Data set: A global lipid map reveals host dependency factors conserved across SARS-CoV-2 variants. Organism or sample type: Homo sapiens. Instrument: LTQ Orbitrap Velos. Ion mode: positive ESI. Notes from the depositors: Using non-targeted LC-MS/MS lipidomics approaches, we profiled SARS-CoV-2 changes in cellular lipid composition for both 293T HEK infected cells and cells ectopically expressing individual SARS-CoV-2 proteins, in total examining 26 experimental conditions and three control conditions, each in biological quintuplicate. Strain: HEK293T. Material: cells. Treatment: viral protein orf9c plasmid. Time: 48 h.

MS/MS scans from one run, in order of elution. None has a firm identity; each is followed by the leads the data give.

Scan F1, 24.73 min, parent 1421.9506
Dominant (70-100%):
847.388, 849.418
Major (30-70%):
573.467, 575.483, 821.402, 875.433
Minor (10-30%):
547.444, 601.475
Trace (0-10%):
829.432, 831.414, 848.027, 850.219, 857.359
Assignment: Tentative composition C77H140NaO17P2+. Another ion of the same compound would help confirm this. Some main peaks are unassigned, so the spectrum may be mixed.

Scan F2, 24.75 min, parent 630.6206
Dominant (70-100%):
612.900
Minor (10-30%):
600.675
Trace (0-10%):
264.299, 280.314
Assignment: Reads as inorganic or metal-containing ion. A better scan would help confirm this. Confidence 0.78.

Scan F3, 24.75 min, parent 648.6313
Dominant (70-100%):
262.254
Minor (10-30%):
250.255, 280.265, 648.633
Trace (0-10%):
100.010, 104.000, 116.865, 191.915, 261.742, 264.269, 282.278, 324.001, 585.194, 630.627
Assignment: Likely formula C42H81NO3 ([M+H]+, ion C42H82NO3+). A better scan would help confirm this. Confidence 0.93.
Fragment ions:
  648.633 C42H82NO3+ precursor
  280.265 C18H34NO+
  264.269 C18H34N+
  262.254 C18H32N+

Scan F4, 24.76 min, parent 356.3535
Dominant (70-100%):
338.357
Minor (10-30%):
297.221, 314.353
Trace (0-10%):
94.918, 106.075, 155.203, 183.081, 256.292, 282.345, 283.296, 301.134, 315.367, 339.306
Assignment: The ion is C22H46NO2+. Some main peaks are unassigned, so the spectrum may be mixed.

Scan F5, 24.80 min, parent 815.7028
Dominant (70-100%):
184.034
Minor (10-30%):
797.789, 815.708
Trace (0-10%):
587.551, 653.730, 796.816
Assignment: The ion is C47H96N2O6P+. A better scan would help confirm this. Some main peaks are unassigned, so the spectrum may be mixed.

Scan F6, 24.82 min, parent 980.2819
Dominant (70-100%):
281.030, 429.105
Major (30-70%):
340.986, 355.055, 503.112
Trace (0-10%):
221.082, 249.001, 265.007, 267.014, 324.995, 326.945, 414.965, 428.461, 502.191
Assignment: Reads as siloxane background ion. A better scan would help confirm this. Confidence 0.93.

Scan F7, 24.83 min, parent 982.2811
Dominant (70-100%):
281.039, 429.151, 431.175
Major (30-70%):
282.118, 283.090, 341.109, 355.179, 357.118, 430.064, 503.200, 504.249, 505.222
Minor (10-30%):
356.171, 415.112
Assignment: Reads as siloxane background ion. A better scan would help confirm this. Confidence 0.93.

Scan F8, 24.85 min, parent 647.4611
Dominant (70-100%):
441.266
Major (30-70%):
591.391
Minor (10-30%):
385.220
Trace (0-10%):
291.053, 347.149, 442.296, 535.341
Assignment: The ion is C42H64O3P+. A better scan would help confirm this. Some main peaks are unassigned, so the spectrum may be mixed.

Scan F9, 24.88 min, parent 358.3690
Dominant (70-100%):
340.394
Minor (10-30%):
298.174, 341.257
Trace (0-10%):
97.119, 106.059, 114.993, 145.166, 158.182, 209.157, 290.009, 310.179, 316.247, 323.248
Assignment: Tentative composition C22H48NO2+.

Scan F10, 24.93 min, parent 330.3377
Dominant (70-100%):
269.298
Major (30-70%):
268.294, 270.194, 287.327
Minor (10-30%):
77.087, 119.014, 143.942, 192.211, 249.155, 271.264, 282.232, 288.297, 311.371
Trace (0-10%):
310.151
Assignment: Tentative composition C20H44NO2+. Some main peaks are unassigned, so the spectrum may be mixed.

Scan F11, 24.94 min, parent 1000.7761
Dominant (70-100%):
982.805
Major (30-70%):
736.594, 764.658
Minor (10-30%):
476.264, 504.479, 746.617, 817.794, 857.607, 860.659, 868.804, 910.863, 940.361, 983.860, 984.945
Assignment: Tentative composition C60H107NO8P+. A better scan would help confirm this.

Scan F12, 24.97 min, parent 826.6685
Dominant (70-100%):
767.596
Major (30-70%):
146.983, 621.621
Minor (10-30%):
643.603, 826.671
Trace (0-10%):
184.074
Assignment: Likely formula C46H94NO7P ([M+Na]+, ion C46H94NNaO7P+). Likely class: Glycerophospholipids. Confidence 0.78.
Fragment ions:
  826.671 C46H94NNaO7P+ precursor
  767.596 C43H85NaO7P+
  621.621 C41H81O3+
  146.983 C2H5NaO4P+

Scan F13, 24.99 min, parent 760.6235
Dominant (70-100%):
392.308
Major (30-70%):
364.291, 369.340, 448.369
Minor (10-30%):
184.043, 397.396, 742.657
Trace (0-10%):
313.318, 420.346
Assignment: Likely the lipid PE O-38:1 (C43H86NO7P, [M+H]+). Confidence 0.79.
Fragment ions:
  369.340 C26H43N+•

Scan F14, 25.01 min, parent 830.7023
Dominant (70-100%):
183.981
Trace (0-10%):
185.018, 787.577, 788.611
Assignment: Tentative composition C48H97NO7P+.

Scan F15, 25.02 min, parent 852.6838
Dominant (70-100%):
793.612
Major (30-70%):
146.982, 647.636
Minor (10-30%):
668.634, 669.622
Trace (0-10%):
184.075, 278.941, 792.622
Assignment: Likely formula C48H96NO7P ([M+Na]+, ion C48H96NNaO7P+). Confidence 0.77.
Fragment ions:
  793.612 C45H87NaO7P+
  669.622 C45H81O3+
  668.634 C43H83NNaO2+
  647.636 C43H83O3+
  146.982 C2H5NaO4P+
